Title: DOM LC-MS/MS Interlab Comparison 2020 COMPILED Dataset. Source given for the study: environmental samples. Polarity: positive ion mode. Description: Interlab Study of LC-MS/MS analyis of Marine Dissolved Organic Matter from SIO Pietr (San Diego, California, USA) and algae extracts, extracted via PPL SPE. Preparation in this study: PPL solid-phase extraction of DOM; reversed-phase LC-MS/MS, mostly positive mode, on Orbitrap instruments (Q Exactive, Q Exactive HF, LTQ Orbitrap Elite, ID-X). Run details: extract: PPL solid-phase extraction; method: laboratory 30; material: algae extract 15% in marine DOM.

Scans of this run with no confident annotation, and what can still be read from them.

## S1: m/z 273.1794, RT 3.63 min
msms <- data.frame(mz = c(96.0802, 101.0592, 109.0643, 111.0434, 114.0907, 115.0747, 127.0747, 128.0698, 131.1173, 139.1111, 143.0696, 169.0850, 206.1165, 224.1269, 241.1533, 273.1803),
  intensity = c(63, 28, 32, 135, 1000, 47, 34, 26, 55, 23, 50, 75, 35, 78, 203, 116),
  ion = c("C6H10N+ loss of C7H15NO4", NA, NA, "C6H7O2+ loss of C7H18N2O2", "C6H12NO+ loss of C7H13NO3", "C6H11O2+ loss of C7H14N2O2", NA, NA, "C6H15N2O+ loss of C7H10O3", NA, "C7H11O3+ loss of C6H14N2O", "C9H13O3+ loss of C4H12N2O", NA, "C12H18NO3+ loss of CH7NO", "C12H21N2O3+ loss of CH4O", "precursor"))
ID: C13H25N2O4+; most likely C13H24N2O4 as [M+H]+. No structure assigned. Likely class: Fatty Acyls. Estimated probability 0.98.
Chance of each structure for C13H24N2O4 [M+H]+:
- NC(=O)CCCCCNC(=O)CCCCCC(=O)O (in silico): 7%
- COC(=O)CCCCC(=O)NCCCCCC(N)=O (in silico): 5%
- none of these: 88%

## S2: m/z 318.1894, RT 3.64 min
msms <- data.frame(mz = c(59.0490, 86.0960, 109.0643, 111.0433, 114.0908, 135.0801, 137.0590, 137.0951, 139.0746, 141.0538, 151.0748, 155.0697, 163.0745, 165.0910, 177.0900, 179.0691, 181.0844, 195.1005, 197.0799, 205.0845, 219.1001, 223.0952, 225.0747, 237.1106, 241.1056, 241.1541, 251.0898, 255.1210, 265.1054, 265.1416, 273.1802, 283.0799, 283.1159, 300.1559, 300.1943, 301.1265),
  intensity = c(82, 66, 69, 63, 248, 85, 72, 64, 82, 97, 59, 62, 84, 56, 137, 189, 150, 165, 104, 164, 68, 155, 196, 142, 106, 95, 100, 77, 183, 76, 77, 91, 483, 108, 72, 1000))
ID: Ion formula probably C15H28NO6+. The call may need more than this one scan.

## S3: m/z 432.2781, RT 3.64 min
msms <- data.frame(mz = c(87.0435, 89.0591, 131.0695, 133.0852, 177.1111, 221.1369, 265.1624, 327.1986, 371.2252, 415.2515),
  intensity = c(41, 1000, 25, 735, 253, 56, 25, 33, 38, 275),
  ion = c("C4H7O2+", "C4H9O2+", NA, "C6H13O3+", "C8H17O4+", "C10H21O5+", NA, NA, NA, "C18H39O10+ loss of NH3"))
ID: Likely Nonaethylene glycol, OCCOCCOCCOCCOCCOCCOCCOCCOCCO (C18H38O10, [M+NH4]+). Likely class: Organooxygen compounds. Estimated probability 0.88.
Chance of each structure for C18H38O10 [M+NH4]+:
- Nonaethylene glycol, OCCOCCOCCOCCOCCOCCOCCOCCOCCO: 88%
- none of these: 12%

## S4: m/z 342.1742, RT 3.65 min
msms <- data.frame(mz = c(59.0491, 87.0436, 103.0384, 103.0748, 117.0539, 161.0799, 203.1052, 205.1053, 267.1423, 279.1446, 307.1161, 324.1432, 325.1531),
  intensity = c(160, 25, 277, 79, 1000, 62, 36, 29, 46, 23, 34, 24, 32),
  ion = c("C3H7O+", NA, "C4H7O3+", "C5H11O2+", "C5H9O3+", "C7H13O4+ loss of C6H15NO5", NA, NA, "C11H23O7+ loss of C2H5NO2", NA, NA, NA, NA))
ID: C13H28NO9+; most likely C13H24O9 as [M+NH4]+. No structure assigned. Likely class: Carboxylic acids and derivatives. Estimated probability 0.87.
Chance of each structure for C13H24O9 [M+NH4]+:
- COC(=O)COCCOCCOCCOCCOCC(=O)O: 23%
- none of these: 77%

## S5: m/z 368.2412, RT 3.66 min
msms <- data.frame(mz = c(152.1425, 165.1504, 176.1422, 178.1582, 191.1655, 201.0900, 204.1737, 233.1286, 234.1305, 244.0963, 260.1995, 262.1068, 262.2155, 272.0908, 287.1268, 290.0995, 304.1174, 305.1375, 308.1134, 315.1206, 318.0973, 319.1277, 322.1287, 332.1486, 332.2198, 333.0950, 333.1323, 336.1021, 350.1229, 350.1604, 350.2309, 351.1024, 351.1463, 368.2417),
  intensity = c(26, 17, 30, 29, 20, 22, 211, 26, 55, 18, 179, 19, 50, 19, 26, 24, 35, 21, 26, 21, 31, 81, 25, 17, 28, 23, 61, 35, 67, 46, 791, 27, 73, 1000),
  ion = c(NA, NA, NA, NA, NA, NA, "C14H22N+ loss of C6H12O5", NA, NA, NA, "C17H26NO+ loss of C3H8O4", NA, "C17H28NO+ loss of C3H6O4", NA, NA, NA, NA, NA, NA, NA, NA, NA, NA, NA, NA, NA, NA, NA, NA, NA, "C20H32NO4+ loss of H2O", NA, NA, "precursor"))
ID: C20H34NO5+; most likely C20H33NO5 as [M+H]+. No structure assigned. Estimated probability 0.90.

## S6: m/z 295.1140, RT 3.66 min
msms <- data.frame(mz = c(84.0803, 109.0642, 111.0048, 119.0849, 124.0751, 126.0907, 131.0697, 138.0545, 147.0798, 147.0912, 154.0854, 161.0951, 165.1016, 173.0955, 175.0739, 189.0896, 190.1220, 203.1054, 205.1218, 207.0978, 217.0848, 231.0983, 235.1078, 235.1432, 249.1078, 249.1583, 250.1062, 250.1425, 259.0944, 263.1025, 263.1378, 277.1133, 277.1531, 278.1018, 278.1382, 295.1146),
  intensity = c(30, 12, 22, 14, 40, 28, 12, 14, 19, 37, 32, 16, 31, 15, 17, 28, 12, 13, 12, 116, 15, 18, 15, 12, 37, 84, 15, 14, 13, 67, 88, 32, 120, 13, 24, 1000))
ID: Losses from the precursor: CH2O2 to 249.1078, CH2O2 + H2O to 231.0983. Low-mass fragments fit 165.1016 C9H13N2O+, 154.0854 C8H12NO2+, 131.0697 C6H11O3+, 126.0907 C7H12NO+, 119.0849 C9H11+, 109.0642 C7H9O+, 84.0803 C5H10N+. No confident formula. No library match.

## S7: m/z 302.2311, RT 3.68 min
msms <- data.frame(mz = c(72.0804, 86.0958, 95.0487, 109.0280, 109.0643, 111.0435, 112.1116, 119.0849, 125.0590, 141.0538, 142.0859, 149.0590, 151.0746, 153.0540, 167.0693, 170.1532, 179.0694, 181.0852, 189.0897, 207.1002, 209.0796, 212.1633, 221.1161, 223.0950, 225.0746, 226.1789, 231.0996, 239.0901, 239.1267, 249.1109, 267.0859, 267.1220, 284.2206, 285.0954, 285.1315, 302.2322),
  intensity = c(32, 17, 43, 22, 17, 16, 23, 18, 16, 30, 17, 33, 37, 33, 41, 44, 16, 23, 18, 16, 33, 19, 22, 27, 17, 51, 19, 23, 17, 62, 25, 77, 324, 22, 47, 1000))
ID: Losses from the precursor: H2O to 284.2206. Candidate ion formulas, none certain: C16H32NO4+ 0.91. If right, neutral C16H31NO4, [M+H]+. Under C16H32NO4+: assigned ions: 284.2206 C16H30NO3+, 226.1789 C13H24NO2+, 212.1633 C12H22NO2+, 170.1532 C10H20NO+, 153.0540 C8H9O3+, 151.0746 C9H11O2+, 149.0590 C9H9O2+, 142.0859 C7H12NO2+, 141.0538 C7H9O3+, 125.0590 C7H9O2+, 119.0849 C9H11+, 112.1116 C7H14N+, 111.0435 C6H7O2+, 109.0643 C7H9O+, 109.0280 C6H5O2+, 95.0487 C6H7O+, 86.0958 C5H12N+, 72.0804 C4H10N+. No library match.

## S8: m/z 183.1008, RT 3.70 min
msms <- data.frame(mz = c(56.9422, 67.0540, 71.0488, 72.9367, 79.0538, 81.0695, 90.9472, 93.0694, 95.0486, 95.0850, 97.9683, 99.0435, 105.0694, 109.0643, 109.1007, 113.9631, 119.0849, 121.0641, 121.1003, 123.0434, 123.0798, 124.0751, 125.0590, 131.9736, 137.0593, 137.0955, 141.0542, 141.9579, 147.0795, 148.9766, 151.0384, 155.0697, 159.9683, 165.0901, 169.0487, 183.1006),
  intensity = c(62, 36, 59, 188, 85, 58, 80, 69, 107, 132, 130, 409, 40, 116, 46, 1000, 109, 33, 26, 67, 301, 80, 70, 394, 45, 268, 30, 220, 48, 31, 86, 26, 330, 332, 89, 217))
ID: C10H15O3+; most likely C10H14O3 as [M+H]+. No structure assigned. Some main peaks are unassigned, so the spectrum may be mixed.

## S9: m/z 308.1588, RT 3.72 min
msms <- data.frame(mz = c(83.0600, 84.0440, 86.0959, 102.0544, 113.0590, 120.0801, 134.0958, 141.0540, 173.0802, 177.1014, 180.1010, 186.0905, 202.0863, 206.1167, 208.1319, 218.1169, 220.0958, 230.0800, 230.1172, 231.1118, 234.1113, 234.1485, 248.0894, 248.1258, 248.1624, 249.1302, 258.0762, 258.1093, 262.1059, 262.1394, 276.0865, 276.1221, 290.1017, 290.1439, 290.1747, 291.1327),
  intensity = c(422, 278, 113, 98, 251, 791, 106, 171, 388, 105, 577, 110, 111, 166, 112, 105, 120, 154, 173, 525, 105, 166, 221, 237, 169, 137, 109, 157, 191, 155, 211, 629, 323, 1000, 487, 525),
  ion = c("C4H7N2+", "C4H6NO+", "C5H12N+", "C4H8NO2+", "C6H9O2+ loss of C9H13N3O2", "C8H10N+ loss of C7H12N2O4", "C9H12N+ loss of C6H10N2O4", "C7H9O3+ loss of C8H13N3O", "C8H13O4+ loss of C7H9N3", "C10H13N2O+ loss of C5H9NO3", "C10H14NO2+ loss of C5H8N2O2", "C12H12NO+ loss of C3H10N2O3", NA, "C12H16NO2+ loss of C3H6N2O2", "C12H18NO2+ loss of C3H4N2O2", "C13H16NO2+ loss of C2H6N2O2", "C12H14NO3+ loss of C3H8N2O", "C13H12NO3+ loss of C2H10N2O", "C14H16NO2+ loss of CH6N2O2", "C13H15N2O2+ loss of C2H7NO2", "C13H16NO3+ loss of C2H6N2O", "C14H20NO2+ loss of CH2N2O2", NA, "C14H18NO3+ loss of CH4N2O", NA, NA, NA, NA, "C14H16NO4+ loss of CH6N2", NA, NA, NA, NA, NA, NA, "C15H19N2O4+ loss of NH3"))
ID: C15H22N3O4+; most likely C15H21N3O4 as [M+H]+. No structure assigned. Estimated probability 0.94.
Chance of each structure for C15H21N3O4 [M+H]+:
- COC(=O)C(Cc1ccccc1)NC(=O)C(N)CCC(N)=O (in silico): 16%
- none of these: 84%

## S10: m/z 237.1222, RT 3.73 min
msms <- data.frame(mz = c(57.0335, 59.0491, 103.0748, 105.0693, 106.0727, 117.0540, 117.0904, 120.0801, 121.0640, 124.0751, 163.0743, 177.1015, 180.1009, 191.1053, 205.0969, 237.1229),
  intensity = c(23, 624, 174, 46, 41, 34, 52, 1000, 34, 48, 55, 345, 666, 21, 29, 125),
  ion = c(NA, "C3H7O+ loss of C9H10N2O2", "C5H11O2+ loss of C7H6N2O", "C8H9+ loss of C4H8N2O3", NA, NA, "C6H13O2+ loss of C6H4N2O", "C8H10N+ loss of C4H7NO3", NA, "C7H10NO+ loss of C5H7NO2", "C10H11O2+ loss of C2H6N2O", "C10H13N2O+ loss of C2H4O2", "C10H14NO2+ loss of C2H3NO", NA, NA, "precursor"))
ID: Tentatively methyl (2S)-2-[(2-aminoacetyl)amino]-3-phenylpropanoate, COC(=O)C(Cc1ccccc1)NC(=O)CN or a related isomer (C12H16N2O3, [M+H]+). Likely class: Carboxylic acids and derivatives. Estimated probability 0.52.
Chance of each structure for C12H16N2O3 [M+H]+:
- methyl (2S)-2-[(2-aminoacetyl)amino]-3-phenylpropanoate, COC(=O)C(Cc1ccccc1)NC(=O)CN: 41%
- none of these: 59%

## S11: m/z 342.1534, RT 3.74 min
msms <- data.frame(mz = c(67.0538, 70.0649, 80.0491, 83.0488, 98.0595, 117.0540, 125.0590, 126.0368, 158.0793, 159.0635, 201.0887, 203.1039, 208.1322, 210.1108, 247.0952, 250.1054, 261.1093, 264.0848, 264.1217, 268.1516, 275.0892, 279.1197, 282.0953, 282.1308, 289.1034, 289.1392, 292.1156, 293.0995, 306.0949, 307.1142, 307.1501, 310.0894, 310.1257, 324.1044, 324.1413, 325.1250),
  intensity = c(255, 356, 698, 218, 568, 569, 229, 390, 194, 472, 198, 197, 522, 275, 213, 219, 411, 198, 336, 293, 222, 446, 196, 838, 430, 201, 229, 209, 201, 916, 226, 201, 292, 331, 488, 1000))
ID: Losses from the precursor: C5H8O4 to 210.1108. Low-mass fragments fit 125.0590 C7H9O2+, 117.0540 C5H9O3+, 98.0595 C5H8NO+, 83.0488 C5H7O+, 80.0491 C5H6N+, 70.0649 C4H8N+, 67.0538 C5H7+. No confident formula. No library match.

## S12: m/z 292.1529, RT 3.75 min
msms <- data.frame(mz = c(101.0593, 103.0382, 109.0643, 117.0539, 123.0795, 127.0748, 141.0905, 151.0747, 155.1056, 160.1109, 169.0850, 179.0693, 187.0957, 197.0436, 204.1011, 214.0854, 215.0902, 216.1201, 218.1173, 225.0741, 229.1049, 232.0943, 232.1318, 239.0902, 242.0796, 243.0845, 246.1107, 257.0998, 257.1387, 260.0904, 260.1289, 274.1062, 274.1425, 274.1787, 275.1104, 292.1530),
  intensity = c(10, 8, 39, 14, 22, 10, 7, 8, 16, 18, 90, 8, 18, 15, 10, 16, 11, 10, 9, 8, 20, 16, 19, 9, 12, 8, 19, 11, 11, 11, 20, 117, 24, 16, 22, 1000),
  ion = c("C5H9O2+ loss of C11H13NO2", "C4H7O3+ loss of C12H15NO", "C7H9O+ loss of C9H13NO3", "C5H9O3+ loss of C11H13NO", "C8H11O+ loss of C8H11NO3", "C7H11O2+ loss of C9H11NO2", "C8H13O2+ loss of C8H9NO2", "C9H11O2+ loss of C7H11NO2", "C9H15O2+ loss of C7H7NO2", "C11H14N+ loss of C5H8O4", "C9H13O3+ loss of C7H9NO", "C10H11O3+ loss of C6H11NO", "C9H15O4+ loss of C7H7N", NA, "C12H14NO2+ loss of C4H8O2", "C13H12NO2+ loss of C3H10O2", NA, NA, "C13H16NO2+ loss of C3H6O2", NA, NA, NA, "C14H18NO2+ loss of C2H4O2", NA, NA, NA, "C14H16NO3+ loss of C2H6O", NA, NA, NA, NA, NA, "C16H20NO3+ loss of H2O", NA, NA, "precursor"))
ID: C16H22NO4+; most likely C16H21NO4 as [M+H]+. No structure assigned. This scan alone may not settle the call. Estimated probability 0.73.
Chance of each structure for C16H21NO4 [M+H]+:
- 4-cyano-4-(3,4-dimethoxyphenyl)-5-methylhexanoic acid, COc1ccc(C(C#N)(CCC(=O)O)C(C)C)cc1OC: 15%
- none of these: 85%

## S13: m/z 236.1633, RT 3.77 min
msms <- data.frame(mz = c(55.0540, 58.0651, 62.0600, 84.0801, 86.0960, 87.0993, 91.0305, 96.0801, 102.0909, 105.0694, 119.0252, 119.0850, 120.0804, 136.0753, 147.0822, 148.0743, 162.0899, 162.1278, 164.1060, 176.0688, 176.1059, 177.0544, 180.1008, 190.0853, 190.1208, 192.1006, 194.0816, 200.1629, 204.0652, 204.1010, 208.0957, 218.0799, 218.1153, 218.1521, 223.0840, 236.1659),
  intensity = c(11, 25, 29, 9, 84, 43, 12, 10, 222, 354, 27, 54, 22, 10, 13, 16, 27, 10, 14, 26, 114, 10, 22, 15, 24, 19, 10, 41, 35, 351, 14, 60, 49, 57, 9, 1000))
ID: Losses from the precursor: H2O to 218.1521. Low-mass fragments fit 120.0804 C8H10N+, 119.0850 C9H11+, 105.0694 C8H9+, 102.0909 C5H12NO+, 86.0960 C5H12N+, 62.0600 C2H8NO+, 58.0651 C3H8N+. No confident formula. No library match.

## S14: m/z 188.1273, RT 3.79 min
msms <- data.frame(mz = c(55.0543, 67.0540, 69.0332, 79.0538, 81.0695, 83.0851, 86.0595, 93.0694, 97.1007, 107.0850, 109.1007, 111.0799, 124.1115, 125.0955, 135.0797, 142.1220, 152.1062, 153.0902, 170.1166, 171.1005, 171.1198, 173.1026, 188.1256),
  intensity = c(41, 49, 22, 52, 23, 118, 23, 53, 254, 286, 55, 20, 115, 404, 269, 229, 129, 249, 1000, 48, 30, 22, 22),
  ion = c("C4H7+ loss of C5H11NO3", "C5H7+ loss of C4H11NO3", NA, "C6H7+ loss of C3H11NO3", NA, "C6H11+ loss of C3H7NO3", NA, "C7H9+ loss of C2H9NO3", "C7H13+ loss of C2H5NO3", "C8H11+ loss of CH7NO3", "C8H13+ loss of CH5NO3", NA, "C8H14N+ loss of CH2O2 + H2O", "C8H13O+ loss of CH5NO2", "C9H11O+ loss of 2 H2O + NH3", "C8H16NO+ loss of CH2O2", "C9H14NO+ loss of 2 H2O", "C9H13O2+ loss of H2O + NH3", "C9H16NO2+ loss of H2O", "C9H15O3+ loss of NH3", NA, NA, "precursor"))
ID: [M+H]+ of C9H17NO3; best candidate, uncertain: 9-amino-9-oxononanoic acid, NC(=O)CCCCCCCC(=O)O. Likely class: Fatty Acyls. Estimated probability 0.53.
Chance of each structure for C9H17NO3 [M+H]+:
- 9-amino-9-oxononanoic acid, NC(=O)CCCCCCCC(=O)O: 53%
- 8-amino-7-oxononanoic acid, CC(N)C(=O)CCCCCC(=O)O: 7%
- 8-amino-2-methyl-8-oxooctanoic acid, CC(CCCCCC(N)=O)C(=O)O: 5%
- none of these: 35%

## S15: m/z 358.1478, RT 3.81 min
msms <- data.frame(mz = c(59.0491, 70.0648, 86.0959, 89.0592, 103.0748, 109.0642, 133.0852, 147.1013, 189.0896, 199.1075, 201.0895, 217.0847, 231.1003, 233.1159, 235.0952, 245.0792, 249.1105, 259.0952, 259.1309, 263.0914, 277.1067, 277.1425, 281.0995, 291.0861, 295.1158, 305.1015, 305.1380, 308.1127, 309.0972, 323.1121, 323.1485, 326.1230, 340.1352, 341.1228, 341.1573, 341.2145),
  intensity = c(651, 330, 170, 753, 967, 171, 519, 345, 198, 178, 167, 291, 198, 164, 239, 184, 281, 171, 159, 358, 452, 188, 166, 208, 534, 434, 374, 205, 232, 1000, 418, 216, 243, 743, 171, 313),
  ion = c("C3H7O+", NA, NA, "C4H9O2+", "C5H11O2+", "C7H9O+", "C6H13O3+", "C7H15O3+", "C12H13O2+ loss of C4H11NO6", NA, "C13H13O2+ loss of C3H11NO6", "C13H13O3+ loss of C3H11NO5", "C14H15O3+ loss of C2H9NO5", "C14H17O3+ loss of C2H7NO5", "C13H15O4+ loss of C3H9NO4", "C14H13O4+ loss of C2H11NO4", "C14H17O4+ loss of C2H7NO4", "C15H15O4+ loss of CH9NO4", NA, NA, NA, NA, "C14H17O6+ loss of C2H7NO2", NA, "C15H19O6+ loss of CH5NO2", NA, NA, NA, NA, NA, NA, NA, NA, NA, NA, NA))
ID: Ion formula C16H24NO8+; adduct and structure open. Estimated probability 1.00.

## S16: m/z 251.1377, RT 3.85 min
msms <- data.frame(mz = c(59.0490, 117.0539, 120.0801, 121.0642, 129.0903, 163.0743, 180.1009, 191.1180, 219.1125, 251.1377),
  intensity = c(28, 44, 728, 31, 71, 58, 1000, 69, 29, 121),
  ion = c(NA, "C5H9O3+ loss of C8H10N2", "C8H10N+ loss of C5H9NO3", NA, "C7H13O2+ loss of C6H6N2O", "C10H11O2+ loss of C3H8N2O", "C10H14NO2+ loss of C3H5NO", NA, NA, "precursor"))
ID: Tentatively COC(=O)C(Cc1ccccc1)NC(=O)C(C)N or a related isomer (C13H18N2O3, [M+H]+). Likely class: Carboxylic acids and derivatives. Estimated probability 0.51.
Chance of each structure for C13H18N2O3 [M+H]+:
- COC(=O)C(Cc1ccccc1)NC(=O)C(C)N: 51%
- none of these: 49%
